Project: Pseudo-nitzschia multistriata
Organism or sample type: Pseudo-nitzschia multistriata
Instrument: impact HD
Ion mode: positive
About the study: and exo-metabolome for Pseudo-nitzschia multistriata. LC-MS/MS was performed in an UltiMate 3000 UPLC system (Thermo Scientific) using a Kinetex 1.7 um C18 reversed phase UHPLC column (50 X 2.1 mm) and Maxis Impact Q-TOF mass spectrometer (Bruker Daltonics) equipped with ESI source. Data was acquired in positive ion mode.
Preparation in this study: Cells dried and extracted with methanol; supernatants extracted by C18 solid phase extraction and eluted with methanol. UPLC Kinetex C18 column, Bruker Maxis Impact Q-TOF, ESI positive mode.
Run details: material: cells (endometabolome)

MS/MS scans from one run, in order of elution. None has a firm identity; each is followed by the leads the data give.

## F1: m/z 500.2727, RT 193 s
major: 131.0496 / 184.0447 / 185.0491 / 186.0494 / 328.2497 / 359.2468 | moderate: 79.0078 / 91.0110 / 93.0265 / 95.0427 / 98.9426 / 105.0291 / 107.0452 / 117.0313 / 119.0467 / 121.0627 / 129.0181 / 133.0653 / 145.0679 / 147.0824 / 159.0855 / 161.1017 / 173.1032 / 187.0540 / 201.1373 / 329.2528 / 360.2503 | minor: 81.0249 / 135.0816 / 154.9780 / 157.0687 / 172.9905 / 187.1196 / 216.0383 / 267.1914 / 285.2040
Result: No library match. Formula: undetermined. Fragments with one fitting formula: 173.1032 C6H13N4O2+, 129.0181 C5H5O4+.

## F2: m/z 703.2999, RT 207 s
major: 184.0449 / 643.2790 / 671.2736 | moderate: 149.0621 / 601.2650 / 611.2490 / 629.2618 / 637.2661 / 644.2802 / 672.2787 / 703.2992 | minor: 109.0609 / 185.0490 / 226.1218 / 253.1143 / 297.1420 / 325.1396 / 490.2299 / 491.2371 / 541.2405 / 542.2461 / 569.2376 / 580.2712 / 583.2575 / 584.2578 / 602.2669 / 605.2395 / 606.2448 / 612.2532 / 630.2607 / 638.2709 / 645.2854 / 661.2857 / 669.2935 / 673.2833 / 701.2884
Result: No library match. Formula: undetermined. Neutral losses: CH4O to 671.2736, C2H4O2 to 643.2790.

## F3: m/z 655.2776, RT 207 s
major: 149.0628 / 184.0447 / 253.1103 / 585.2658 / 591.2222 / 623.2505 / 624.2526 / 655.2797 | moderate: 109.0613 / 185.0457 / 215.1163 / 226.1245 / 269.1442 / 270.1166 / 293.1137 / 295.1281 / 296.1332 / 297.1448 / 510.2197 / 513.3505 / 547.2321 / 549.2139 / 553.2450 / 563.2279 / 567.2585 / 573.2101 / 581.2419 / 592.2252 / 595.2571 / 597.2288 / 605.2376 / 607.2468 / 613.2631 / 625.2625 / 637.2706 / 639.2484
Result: Ion formula probably C36H39N4O8+. Class: Tetrapyrroles and derivatives.
Assigned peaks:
  655.2797 C36H39N4O8+ (precursor)
  623.2505 C35H35N4O7+ (loss of CH4O)
  605.2376 C35H33N4O6+ (loss of CH6O2)
  591.2222 C34H31N4O6+ (loss of C2H8O2)
  581.2419 C35H35NO7+•
  573.2101 C31H31N3O8+•
  567.2585 C33H35N4O5+ (loss of C3H4O3)
  563.2279 C33H31N4O5+ (loss of C3H8O3)
  553.2450 C32H33N4O5+
  549.2139 C32H29N4O5+
  297.1448 C14H21N2O5+
  295.1281 C14H19N2O5+
  293.1137 C14H17N2O5+
  253.1103 C16H15NO2+•
  184.0447 C4H10NO7+
  109.0613 C2H9N2O3+
